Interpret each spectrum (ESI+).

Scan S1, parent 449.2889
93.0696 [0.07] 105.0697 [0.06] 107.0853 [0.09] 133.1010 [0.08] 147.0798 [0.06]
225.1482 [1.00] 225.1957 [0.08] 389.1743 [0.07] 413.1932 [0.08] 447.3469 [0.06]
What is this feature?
Possibly a dimer of the ion at 225.1482. Low-mass fragments fit 133.1010 C10H13+, 107.0853 C8H11+, 105.0697 C8H9+, 93.0696 C7H9+. No formula scored well. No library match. RT 8.4 min.

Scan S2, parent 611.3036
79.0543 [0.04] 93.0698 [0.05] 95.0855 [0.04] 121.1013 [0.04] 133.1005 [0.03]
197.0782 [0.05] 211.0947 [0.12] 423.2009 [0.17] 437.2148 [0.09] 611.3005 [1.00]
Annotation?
Low-mass fragments fit 133.1005 C10H13+, 121.1013 C9H13+, 95.0855 C7H11+, 93.0698 C7H9+, 79.0543 C6H7+. No formula scored well. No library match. RT 9.4 min.

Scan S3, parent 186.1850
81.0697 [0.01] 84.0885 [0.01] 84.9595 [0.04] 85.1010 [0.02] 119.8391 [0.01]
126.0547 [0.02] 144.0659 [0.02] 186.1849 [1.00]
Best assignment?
Low-mass fragments fit 85.1010 C6H13+. No formula scored well. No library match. RT 9.0 min.

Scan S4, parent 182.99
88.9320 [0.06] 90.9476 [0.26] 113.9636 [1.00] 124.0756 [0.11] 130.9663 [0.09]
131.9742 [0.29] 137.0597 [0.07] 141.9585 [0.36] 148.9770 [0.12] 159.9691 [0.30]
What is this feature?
Reads as inorganic or metal-containing ion. (p = 0.80). RT 1.7 min.

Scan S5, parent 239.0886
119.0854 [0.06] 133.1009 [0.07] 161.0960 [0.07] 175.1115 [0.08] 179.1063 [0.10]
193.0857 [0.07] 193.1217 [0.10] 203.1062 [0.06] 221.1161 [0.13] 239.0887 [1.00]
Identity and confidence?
No formula scored well. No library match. RT 4.4 min.

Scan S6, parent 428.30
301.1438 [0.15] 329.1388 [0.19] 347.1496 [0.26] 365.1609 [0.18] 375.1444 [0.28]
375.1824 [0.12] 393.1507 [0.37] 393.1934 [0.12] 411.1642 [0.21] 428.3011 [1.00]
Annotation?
No formula scored well. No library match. RT 5.3 min.

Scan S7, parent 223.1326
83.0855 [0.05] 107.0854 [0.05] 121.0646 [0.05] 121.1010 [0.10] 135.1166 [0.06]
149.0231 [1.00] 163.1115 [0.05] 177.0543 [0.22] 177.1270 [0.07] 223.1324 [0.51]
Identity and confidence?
Low-mass fragments fit 163.1115 C11H15O+, 135.1166 C10H15+, 121.1010 C9H13+, 121.0646 C8H9O+, 107.0854 C8H11+, 83.0855 C6H11+. No formula scored well. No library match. RT 9.0 min.

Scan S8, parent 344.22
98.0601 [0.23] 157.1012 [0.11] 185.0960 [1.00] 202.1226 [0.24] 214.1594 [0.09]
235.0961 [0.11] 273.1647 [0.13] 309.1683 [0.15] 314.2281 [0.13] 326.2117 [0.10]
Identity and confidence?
Low-mass fragments fit 98.0601 C5H8NO+. No formula scored well. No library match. RT 8.1 min.

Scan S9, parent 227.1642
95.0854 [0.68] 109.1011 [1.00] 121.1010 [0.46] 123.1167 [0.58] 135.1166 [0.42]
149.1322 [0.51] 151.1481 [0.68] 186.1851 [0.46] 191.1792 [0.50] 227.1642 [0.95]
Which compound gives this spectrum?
Low-mass fragments fit 151.1481 C11H19+, 149.1322 C11H17+, 135.1166 C10H15+, 123.1167 C9H15+, 121.1010 C9H13+, 109.1011 C8H13+, 95.0854 C7H11+. No formula scored well. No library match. RT 9.8 min.

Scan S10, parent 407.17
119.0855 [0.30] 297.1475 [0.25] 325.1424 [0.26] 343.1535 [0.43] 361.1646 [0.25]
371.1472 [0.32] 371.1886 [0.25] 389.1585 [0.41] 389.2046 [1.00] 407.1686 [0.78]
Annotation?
Low-mass fragments fit 119.0855 C9H11+. No formula scored well. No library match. RT 5.5 min.

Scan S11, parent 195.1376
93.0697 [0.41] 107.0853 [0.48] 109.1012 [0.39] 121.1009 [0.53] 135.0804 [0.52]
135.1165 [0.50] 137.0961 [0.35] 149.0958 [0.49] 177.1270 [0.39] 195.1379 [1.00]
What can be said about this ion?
Low-mass fragments fit 149.0958 C10H13O+, 137.0961 C9H13O+, 135.1165 C10H15+, 135.0804 C9H11O+, 121.1009 C9H13+, 109.1012 C8H13+, 107.0853 C8H11+, 93.0697 C7H9+. No formula scored well. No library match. RT 8.4 min.

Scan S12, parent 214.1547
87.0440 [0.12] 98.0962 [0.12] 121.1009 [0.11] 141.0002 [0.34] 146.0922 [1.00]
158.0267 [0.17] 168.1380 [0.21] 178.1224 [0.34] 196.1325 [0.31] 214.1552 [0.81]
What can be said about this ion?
Low-mass fragments fit 168.1380 C10H18NO+, 146.0922 C5H12N3O2+, 121.1009 C9H13+, 98.0962 C6H12N+, 87.0440 C4H7O2+. No formula scored well. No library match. RT 3.7 min.

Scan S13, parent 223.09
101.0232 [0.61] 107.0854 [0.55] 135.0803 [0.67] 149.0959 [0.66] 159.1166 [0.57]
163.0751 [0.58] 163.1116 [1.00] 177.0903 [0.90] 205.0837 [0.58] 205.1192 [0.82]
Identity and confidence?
Low-mass fragments fit 163.1116 C11H15O+, 159.1166 C12H15+, 149.0959 C10H13O+, 135.0803 C9H11O+, 107.0854 C8H11+. No formula scored well. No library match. RT 4.3 min.

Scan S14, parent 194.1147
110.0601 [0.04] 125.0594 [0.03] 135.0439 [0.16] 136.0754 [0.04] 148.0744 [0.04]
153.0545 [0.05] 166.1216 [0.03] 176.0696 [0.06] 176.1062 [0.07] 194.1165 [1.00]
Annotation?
Low-mass fragments fit 136.0754 C8H10NO+. No formula scored well. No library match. RT 4.2 min.

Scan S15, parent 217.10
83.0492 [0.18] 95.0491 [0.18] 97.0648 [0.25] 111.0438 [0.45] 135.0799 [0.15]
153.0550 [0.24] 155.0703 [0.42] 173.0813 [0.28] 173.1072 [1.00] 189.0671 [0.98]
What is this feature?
Low-mass fragments fit 111.0438 C6H7O2+, 97.0648 C6H9O+, 95.0491 C6H7O+, 83.0492 C5H7O+. No formula scored well. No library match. RT 1.8 min.

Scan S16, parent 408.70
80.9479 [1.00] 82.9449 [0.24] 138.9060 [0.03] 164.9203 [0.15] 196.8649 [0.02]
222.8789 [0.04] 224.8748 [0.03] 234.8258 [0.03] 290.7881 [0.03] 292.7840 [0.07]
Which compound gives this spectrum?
Reads as inorganic or metal-containing ion. (p = 0.80). RT 0.8 min.

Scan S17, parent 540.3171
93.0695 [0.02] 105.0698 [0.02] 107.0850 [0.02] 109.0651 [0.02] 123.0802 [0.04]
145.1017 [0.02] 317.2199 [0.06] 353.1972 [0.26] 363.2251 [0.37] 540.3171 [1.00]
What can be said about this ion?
Low-mass fragments fit 123.0802 C8H11O+, 109.0651 C7H9O+, 107.0850 C8H11+, 105.0698 C8H9+, 93.0695 C7H9+. No formula scored well. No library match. RT 8.3 min.

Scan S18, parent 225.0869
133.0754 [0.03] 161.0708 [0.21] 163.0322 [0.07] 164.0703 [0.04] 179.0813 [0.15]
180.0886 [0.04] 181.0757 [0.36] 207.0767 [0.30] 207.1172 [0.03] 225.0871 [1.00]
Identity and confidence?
Low-mass fragments fit 133.0754 C8H9N2+. No formula scored well. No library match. RT 3.0 min.

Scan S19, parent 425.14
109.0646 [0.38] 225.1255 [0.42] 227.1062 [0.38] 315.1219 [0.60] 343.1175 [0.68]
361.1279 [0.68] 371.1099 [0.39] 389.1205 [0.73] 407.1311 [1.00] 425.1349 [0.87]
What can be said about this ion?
Low-mass fragments fit 109.0646 C7H9O+. No formula scored well. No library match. RT 3.7 min.

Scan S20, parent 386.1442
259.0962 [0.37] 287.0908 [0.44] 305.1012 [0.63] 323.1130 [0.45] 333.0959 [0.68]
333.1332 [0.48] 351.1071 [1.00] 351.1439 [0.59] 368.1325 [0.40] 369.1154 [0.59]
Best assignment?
No formula scored well. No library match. RT 3.0 min.

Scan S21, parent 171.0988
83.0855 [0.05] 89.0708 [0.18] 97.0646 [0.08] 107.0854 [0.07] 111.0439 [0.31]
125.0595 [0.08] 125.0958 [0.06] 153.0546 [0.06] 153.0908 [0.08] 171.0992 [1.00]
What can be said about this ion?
Low-mass fragments fit 125.0595 C7H9O2+, 111.0439 C6H7O2+, 97.0646 C6H9O+. No formula scored well. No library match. RT 3.1 min.

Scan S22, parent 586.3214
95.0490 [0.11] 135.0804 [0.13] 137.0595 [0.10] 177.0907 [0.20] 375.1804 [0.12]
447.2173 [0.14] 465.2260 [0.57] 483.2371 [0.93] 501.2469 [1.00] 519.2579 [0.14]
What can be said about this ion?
Low-mass fragments fit 135.0804 C9H11O+, 95.0490 C6H7O+. No formula scored well. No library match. RT 7.1 min.

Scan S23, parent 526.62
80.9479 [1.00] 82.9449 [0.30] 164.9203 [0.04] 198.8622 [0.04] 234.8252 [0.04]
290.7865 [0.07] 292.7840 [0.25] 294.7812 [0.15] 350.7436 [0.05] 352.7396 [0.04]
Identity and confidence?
Reads as inorganic or metal-containing ion. (p = 0.80). RT 0.8 min.

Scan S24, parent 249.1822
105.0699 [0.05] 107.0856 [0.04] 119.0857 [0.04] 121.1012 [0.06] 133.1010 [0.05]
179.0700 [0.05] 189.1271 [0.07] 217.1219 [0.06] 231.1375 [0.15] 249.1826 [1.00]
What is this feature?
No formula scored well. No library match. RT 9.7 min.

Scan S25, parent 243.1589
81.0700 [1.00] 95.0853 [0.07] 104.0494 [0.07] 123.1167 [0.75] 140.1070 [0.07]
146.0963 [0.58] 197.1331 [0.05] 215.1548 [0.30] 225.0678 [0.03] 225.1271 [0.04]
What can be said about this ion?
Low-mass fragments fit 146.0963 C10H12N+, 123.1167 C9H15+, 104.0494 C7H6N+, 95.0853 C7H11+, 81.0700 C6H9+. No formula scored well. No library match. RT 9.4 min.

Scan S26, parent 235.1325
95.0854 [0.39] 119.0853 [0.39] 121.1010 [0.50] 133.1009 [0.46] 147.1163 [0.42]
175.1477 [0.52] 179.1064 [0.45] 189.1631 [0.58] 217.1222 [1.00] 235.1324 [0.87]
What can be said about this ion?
Low-mass fragments fit 147.1163 C11H15+, 133.1009 C10H13+, 121.1010 C9H13+, 119.0853 C9H11+, 95.0854 C7H11+. No formula scored well. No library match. RT 10.2 min.

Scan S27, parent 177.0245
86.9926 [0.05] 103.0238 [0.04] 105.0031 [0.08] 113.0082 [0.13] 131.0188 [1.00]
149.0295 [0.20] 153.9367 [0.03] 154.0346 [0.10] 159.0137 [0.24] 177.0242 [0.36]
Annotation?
No formula scored well. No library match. RT 0.9 min.

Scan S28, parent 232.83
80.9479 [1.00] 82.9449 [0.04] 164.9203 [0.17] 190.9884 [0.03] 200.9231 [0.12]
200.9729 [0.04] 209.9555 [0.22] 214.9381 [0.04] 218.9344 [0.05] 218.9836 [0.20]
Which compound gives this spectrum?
Reads as inorganic or metal-containing ion. (p = 0.80). RT 0.8 min.

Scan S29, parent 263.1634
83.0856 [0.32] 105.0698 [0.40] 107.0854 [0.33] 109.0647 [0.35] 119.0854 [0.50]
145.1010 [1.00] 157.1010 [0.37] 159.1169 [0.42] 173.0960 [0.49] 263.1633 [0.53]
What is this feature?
Low-mass fragments fit 159.1169 C12H15+, 157.1010 C12H13+, 119.0854 C9H11+, 109.0647 C7H9O+, 107.0854 C8H11+, 105.0698 C8H9+, 83.0856 C6H11+. No formula scored well. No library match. RT 9.2 min.

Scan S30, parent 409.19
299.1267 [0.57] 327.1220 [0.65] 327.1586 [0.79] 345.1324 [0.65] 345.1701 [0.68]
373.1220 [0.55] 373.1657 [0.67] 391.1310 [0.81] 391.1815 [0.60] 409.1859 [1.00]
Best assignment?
Likely calcium adduct ion: CaC17H36NO5Cl+. (p = 0.65). RT 5.1 min.

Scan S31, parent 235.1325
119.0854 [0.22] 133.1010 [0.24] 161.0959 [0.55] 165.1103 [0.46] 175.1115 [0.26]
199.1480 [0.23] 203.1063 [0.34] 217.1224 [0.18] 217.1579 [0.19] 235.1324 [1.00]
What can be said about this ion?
Low-mass fragments fit 133.1010 C10H13+, 119.0854 C9H11+. No formula scored well. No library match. RT 8.3 min.

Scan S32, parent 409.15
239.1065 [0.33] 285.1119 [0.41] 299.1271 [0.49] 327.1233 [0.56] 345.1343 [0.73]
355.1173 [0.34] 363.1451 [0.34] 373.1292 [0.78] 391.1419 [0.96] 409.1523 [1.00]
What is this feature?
No formula scored well. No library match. RT 3.7 min.

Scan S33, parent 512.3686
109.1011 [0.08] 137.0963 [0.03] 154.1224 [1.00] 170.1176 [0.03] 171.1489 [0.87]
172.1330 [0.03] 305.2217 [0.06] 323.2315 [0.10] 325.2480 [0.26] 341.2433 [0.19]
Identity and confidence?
Low-mass fragments fit 171.1489 C9H19N2O+, 154.1224 C9H16NO+, 109.1011 C8H13+. No formula scored well. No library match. RT 7.0 min.

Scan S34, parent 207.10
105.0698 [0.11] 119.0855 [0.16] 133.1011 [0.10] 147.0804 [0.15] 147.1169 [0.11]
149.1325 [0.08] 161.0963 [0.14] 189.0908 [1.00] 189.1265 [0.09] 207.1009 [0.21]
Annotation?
Low-mass fragments fit 147.1169 C11H15+, 133.1011 C10H13+, 119.0855 C9H11+, 105.0698 C8H9+. No formula scored well. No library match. RT 9.4 min.
